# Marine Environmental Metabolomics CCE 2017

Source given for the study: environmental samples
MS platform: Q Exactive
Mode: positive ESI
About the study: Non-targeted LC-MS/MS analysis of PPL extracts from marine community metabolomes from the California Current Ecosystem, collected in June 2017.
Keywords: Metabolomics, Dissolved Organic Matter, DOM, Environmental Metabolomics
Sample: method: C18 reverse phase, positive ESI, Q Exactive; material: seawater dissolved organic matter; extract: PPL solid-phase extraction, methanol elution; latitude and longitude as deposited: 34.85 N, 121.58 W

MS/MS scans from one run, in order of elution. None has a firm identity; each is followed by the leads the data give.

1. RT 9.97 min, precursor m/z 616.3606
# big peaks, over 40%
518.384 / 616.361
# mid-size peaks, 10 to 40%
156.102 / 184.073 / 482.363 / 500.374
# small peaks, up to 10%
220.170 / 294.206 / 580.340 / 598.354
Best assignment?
Mass differences fit 2 H2O to 580.340, H3PO4 to 518.384. By mass alone: 156.102 C8H14NO2+.

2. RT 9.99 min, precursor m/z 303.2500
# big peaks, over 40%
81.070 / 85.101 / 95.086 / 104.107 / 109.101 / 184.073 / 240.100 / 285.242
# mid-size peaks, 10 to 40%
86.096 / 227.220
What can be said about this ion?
By mass alone: 95.086 C7H11+, 86.096 C5H12N+, 85.101 C6H13+, 81.070 C6H9+.

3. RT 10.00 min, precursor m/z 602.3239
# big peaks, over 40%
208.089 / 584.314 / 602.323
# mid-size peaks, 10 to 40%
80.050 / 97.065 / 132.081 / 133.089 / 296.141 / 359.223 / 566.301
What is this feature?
Tentative formulas, best first: C33H49NO7P+ (score 0.85, explains 100%). Top candidate: [M+H]+ of C33H48NO7P. Assuming C33H49NO7P+: fragments: 584.314 C33H47NO6P+, 566.301 C33H45NO5P+, 359.223 C22H31O4+, 296.141 C15H23NO3P+, 132.081 C9H10N+, 97.065 C6H9O+, 80.050 C5H6N+. Mass differences fit H2O to 584.314.

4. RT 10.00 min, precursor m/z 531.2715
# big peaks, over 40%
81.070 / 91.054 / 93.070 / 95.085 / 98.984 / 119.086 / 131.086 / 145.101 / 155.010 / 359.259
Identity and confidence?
Tentatively the lipid LPG 20:5 (C26H43O9P, [M+H]+).
Annotated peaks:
  m/z 81.070 C6H9+
  m/z 91.054 C7H7+
  m/z 93.070 C7H9+
  m/z 95.085 C7H11+
  m/z 98.984 H4O4P+
  m/z 119.086 C9H11+
  m/z 131.086 C10H11+
  m/z 155.010 C3H8O5P+
  m/z 359.259 C23H35O3+

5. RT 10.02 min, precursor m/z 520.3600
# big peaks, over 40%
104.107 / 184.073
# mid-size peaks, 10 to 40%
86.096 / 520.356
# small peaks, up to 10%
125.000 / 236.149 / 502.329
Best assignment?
Tentative formulas, best first: C28H51NNaO6+ (score 0.14, explains 92%). By mass alone: 104.107 C5H14NO+, 86.096 C5H12N+.

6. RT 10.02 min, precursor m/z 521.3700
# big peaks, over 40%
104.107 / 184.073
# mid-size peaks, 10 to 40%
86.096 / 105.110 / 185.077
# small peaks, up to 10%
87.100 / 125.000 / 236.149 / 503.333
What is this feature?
By mass alone: 104.107 C5H14NO+, 86.096 C5H12N+.

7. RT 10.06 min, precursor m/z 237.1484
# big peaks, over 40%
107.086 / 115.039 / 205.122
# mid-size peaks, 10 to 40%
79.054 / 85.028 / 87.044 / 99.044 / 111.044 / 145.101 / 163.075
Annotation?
Tentatively the lipid FA 13:4;O methyl ester (C14H20O3, [M+H]+).
Annotated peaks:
  m/z 79.054 C6H7+
  m/z 85.028 C4H5O2+
  m/z 87.044 C4H7O2+
  m/z 99.044 C5H7O2+
  m/z 107.086 C8H11+
  m/z 111.044 C6H7O2+
  m/z 115.039 C5H7O3+
  m/z 163.075 C10H11O2+
  m/z 205.122 C13H17O2+

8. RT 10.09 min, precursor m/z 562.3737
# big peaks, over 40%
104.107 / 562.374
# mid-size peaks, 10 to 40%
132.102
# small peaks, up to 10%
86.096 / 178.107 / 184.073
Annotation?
Tentatively LDGCC 22:6, CCC=CCC=CCC=CCC=CCC=CCC=CCCC(=O)OCC(O)COC(OCC[N+](C)(C)C)C(=O)[O-] or a related isomer (C32H51NO7, [M+H]+). Class: Glycerolipids.
Annotated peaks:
  m/z 86.096 C5H12N+
  m/z 104.107 C5H14NO+
  m/z 132.102 C6H14NO2+
  m/z 178.107 C7H16NO4+
  m/z 562.374 C32H52NO7+ precursor
Possible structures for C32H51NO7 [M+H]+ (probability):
  LDGCC 22:6, CCC=CCC=CCC=CCC=CCC=CCC=CCCC(=O)OCC(O)COC(OCC[N+](C)(C)C)C(=O)[O-] 66%
  CCC=CCC=CCC=CCC=CCC=CCC=CCCC(=O)OC(CO)COC(OCC[N+](C)(C)C)C(=O)[O-] (in silico) 3%
  something else 31%

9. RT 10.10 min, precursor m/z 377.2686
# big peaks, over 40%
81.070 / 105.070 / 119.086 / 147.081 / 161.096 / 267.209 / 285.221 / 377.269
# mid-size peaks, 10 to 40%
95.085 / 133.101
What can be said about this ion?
Ion formula probably C23H37O4+.
Annotated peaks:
  m/z 81.070 C6H9+
  m/z 95.085 C7H11+
  m/z 105.070 C8H9+
  m/z 119.086 C9H11+
  m/z 147.081 C10H11O+
  m/z 161.096 C11H13O+
  m/z 285.221 C20H29O+
  m/z 377.269 C23H37O4+ precursor

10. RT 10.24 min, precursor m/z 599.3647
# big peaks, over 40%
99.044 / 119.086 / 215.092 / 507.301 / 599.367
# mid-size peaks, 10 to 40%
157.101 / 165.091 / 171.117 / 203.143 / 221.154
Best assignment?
Tentative formulas, best first: C29H51N4O9+ (score 0.39, explains 96%). By mass alone: 171.117 C13H15+, 157.101 C12H13+, 119.086 C9H11+, 99.044 C5H7O2+.

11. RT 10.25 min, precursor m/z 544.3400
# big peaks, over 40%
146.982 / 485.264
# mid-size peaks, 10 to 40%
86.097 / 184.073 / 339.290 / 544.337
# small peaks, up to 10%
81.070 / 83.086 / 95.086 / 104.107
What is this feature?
Likely the lipid LPC 18:1 (C26H52NO7P, [M+Na]+).
Annotated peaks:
  m/z 81.070 C6H9+
  m/z 83.086 C6H11+
  m/z 86.097 C5H12N+
  m/z 95.086 C7H11+
  m/z 104.107 C5H14NO+
  m/z 146.982 C2H5NaO4P+
  m/z 339.290 C21H39O3+
  m/z 485.264 C23H43NaO7P+
  m/z 544.337 C26H52NNaO7P+ precursor

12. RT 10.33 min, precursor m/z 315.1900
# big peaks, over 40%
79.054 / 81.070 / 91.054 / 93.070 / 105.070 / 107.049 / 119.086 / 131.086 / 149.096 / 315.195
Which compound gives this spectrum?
Tentative formulas, best first: C15H27N2O5+ (score 0.14, explains 95%). By mass alone: 149.096 C10H13O+, 131.086 C10H11+, 119.086 C9H11+, 107.049 C7H7O+, 105.070 C8H9+, 93.070 C7H9+, 91.054 C7H7+, 81.070 C6H9+, 79.054 C6H7+.

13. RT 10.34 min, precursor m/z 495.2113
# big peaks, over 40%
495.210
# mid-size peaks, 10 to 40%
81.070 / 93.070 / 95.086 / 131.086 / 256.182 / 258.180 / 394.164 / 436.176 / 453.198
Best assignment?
By mass alone: 131.086 C10H11+, 95.086 C7H11+, 93.070 C7H9+, 81.070 C6H9+.

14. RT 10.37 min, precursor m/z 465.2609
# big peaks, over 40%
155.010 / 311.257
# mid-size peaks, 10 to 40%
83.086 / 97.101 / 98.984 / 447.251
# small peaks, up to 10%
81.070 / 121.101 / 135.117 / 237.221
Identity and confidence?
Ion formula probably C22H42O8P+.
Annotated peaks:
  m/z 81.070 C6H9+
  m/z 83.086 C6H11+
  m/z 97.101 C7H13+
  m/z 98.984 H4O4P+
  m/z 135.117 C10H15+
  m/z 155.010 C3H8O5P+
  m/z 237.221 C16H29O+
  m/z 311.257 C19H35O3+
  m/z 447.251 C22H40O7P+

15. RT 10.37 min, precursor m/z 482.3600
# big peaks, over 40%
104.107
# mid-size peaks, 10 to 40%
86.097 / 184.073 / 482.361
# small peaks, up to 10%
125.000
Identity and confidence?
Likely the lipid LPC O-16:0 (C24H52NO6P, [M+H]+).
Annotated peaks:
  m/z 86.097 C5H12N+
  m/z 104.107 C5H14NO+
  m/z 125.000 C2H6O4P+
  m/z 184.073 C5H15NO4P+
  m/z 482.361 C24H53NO6P+ precursor

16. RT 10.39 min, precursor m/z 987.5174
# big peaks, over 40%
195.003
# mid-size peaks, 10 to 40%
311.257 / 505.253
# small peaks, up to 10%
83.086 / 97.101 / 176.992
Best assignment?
Ion formula probably C44H86NaO18P2+.
Annotated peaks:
  m/z 176.992 C3H7NaO5P+
  m/z 195.003 C3H9NaO6P+
  m/z 311.257 C19H35O3+

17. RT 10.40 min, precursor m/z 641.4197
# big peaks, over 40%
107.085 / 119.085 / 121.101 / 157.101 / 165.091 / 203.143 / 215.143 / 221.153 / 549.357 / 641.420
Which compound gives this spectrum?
The ion is C42H57O5+.
Annotated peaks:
  m/z 107.085 C8H11+
  m/z 119.085 C9H11+
  m/z 157.101 C12H13+
  m/z 165.091 C10H13O2+
  m/z 203.143 C14H19O+
  m/z 215.143 C15H19O+
  m/z 221.153 C14H21O2+
  m/z 549.357 C35H49O5+
  m/z 641.420 C42H57O5+ precursor
Possible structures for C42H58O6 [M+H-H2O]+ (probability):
  Fucoxanthin, CC(=O)OC1CC(C)(C)C(=C=CC(C)=CC=CC(C)=CC=CC=C(C)C=CC=C(C)C(=O)CC23OC2(C)CC(O)CC3(C)C)C(C)(O)C1 23%
  something else 77%

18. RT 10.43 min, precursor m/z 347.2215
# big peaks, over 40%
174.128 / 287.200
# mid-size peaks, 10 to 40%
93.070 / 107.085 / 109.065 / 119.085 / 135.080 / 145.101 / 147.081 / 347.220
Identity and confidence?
Ion C21H31O4+, likely [M+H]+ of C21H30O4; structure open.
Annotated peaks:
  m/z 93.070 C7H9+
  m/z 107.085 C8H11+
  m/z 109.065 C7H9O+
  m/z 119.085 C9H11+
  m/z 135.080 C9H11O+
  m/z 147.081 C10H11O+
  m/z 287.200 C19H27O2+
  m/z 347.220 C21H31O4+ precursor

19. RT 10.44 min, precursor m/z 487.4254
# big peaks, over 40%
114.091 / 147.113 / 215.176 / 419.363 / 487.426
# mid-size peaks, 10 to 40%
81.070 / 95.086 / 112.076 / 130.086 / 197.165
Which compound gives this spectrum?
Ion formula probably C31H55N2O2+.
Annotated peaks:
  m/z 81.070 C6H9+
  m/z 95.086 C7H11+
  m/z 112.076 C6H10NO+
  m/z 114.091 C6H12NO+
  m/z 130.086 C6H12NO2+
  m/z 147.113 C6H15N2O2+
  m/z 197.165 C11H21N2O+
  m/z 215.176 C11H23N2O2+
  m/z 419.363 C26H47N2O2+
  m/z 487.426 C31H55N2O2+ precursor

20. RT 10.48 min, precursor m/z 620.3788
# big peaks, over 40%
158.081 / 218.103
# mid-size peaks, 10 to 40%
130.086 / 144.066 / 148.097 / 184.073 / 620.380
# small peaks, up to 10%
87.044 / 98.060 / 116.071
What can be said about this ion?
Tentative formulas, best first: C34H54NO9+ (score 0.77, explains 94%). Assuming C34H54NO9+: fragment formulas: 218.103 C9H16NO5+, 158.081 C7H12NO3+, 87.044 C4H7O2+.

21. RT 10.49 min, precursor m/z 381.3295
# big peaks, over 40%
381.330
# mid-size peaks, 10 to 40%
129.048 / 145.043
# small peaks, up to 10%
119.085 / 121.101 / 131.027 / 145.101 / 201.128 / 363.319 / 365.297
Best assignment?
Mass differences fit H2O to 363.319. By mass alone: 119.085 C9H11+.

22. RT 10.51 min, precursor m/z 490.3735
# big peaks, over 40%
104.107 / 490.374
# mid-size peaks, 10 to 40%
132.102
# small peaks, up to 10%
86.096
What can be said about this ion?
Likely LDGCC 16:0, CCCCCCCCCCCCCCCC(=O)OCC(O)COC(OCC[N+](C)(C)C)C(=O)[O-] or a close isomer (C26H51NO7, [M+H]+).
Annotated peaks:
  m/z 104.107 C5H14NO+
  m/z 132.102 C6H14NO2+
  m/z 490.374 C26H52NO7+ precursor
Possible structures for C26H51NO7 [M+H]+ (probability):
  LDGCC 16:0, CCCCCCCCCCCCCCCC(=O)OCC(O)COC(OCC[N+](C)(C)C)C(=O)[O-] 84%
  something else 16%

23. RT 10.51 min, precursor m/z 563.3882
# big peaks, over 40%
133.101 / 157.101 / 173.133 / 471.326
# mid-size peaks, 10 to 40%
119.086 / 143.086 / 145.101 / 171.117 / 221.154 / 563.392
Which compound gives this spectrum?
Ion C40H51O2+, likely [M+H]+ of C40H50O2; structure open.
Annotated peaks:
  m/z 119.086 C9H11+
  m/z 143.086 C11H11+
  m/z 157.101 C12H13+
  m/z 171.117 C13H15+
  m/z 173.133 C13H17+
  m/z 221.154 C14H21O2+
  m/z 471.326 C33H43O2+
  m/z 563.392 C40H51O2+ precursor

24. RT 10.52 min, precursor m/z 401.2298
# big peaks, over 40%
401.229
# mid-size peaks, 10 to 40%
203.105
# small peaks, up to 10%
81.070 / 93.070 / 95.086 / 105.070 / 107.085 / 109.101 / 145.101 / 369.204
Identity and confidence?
Ion formula probably C22H34NaO5+.
Annotated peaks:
  m/z 81.070 C6H9+
  m/z 93.070 C7H9+
  m/z 95.086 C7H11+
  m/z 105.070 C8H9+
  m/z 107.085 C8H11+
  m/z 109.101 C8H13+
  m/z 203.105 C11H16NaO2+
  m/z 369.204 C21H30NaO4+
  m/z 401.229 C22H34NaO5+ precursor

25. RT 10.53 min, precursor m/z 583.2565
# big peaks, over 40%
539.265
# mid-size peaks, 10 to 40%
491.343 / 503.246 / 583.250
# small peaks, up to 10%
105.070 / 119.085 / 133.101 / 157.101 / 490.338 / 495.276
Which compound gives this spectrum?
Ion formula probably C33H35N4O6+.
Annotated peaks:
  m/z 105.070 C8H9+
  m/z 119.085 C9H11+
  m/z 157.101 C12H13+
  m/z 495.276 C31H35N4O2+
  m/z 503.246 C32H31N4O2+
  m/z 539.265 C32H35N4O4+
  m/z 583.250 C33H35N4O6+ precursor

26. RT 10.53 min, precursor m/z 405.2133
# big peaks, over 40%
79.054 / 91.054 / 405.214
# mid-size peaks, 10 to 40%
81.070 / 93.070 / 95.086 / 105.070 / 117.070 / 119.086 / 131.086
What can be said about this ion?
Tentative formulas, best first: C19H33O9+ (score 0.25, explains 100%); C20H29N4O5+ (score 0.24, explains 100%). By mass alone: 131.086 C10H11+, 119.086 C9H11+, 117.070 C9H9+, 105.070 C8H9+, 95.086 C7H11+, 93.070 C7H9+, 91.054 C7H7+, 81.070 C6H9+, 79.054 C6H7+.

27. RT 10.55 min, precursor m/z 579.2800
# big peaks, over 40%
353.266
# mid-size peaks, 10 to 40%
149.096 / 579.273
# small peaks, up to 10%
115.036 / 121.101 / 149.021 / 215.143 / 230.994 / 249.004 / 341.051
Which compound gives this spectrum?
Tentatively the lipid SQMG 16:0 (C25H48O11S, [M+Na]+). A better scan would help confirm this.
Annotated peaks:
  m/z 115.036 C3H8NaO3+
  m/z 149.096 C10H13O+
  m/z 215.143 C15H19O+
  m/z 230.994 C6H8NaO6S+
  m/z 341.051 C9H18NaO10S+
  m/z 353.266 C19H38NaO4+

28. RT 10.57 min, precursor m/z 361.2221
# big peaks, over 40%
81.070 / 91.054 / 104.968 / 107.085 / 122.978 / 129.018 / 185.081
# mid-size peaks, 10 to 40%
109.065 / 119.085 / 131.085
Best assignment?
[M+H]+ of C18H32O7, probably Tributyl citrate, CCCCOC(=O)CC(O)(CC(=O)OCCCC)C(=O)OCCCC. A better scan would help confirm this.
Annotated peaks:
  m/z 81.070 C6H9+
  m/z 91.054 C7H7+
  m/z 107.085 C8H11+
  m/z 109.065 C7H9O+
  m/z 119.085 C9H11+
  m/z 129.018 C5H5O4+
  m/z 131.085 C10H11+
  m/z 185.081 C9H13O4+
Possible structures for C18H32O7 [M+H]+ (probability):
  Tributyl citrate, CCCCOC(=O)CC(O)(CC(=O)OCCCC)C(=O)OCCCC 73%
  tris(2-methylpropyl) 2-hydroxypropane-1,2,3-tricarboxylate, CC(C)COC(=O)CC(O)(CC(=O)OCC(C)C)C(=O)OCC(C)C 4%
  something else 23%

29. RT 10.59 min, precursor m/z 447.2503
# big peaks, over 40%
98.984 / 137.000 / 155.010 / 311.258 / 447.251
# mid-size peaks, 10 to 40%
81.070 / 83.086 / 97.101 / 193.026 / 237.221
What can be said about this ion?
Ion formula probably C22H40O7P+.
Annotated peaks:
  m/z 81.070 C6H9+
  m/z 83.086 C6H11+
  m/z 97.101 C7H13+
  m/z 98.984 H4O4P+
  m/z 137.000 C3H6O4P+
  m/z 155.010 C3H8O5P+
  m/z 193.026 C6H10O5P+
  m/z 237.221 C16H29O+
  m/z 311.258 C19H35O3+
  m/z 447.251 C22H40O7P+ precursor

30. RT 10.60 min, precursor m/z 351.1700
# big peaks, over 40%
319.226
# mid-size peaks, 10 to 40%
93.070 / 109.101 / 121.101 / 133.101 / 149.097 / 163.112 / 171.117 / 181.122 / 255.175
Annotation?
By mass alone: 171.117 C13H15+, 163.112 C11H15O+, 149.097 C10H13O+, 109.101 C8H13+, 93.070 C7H9+.
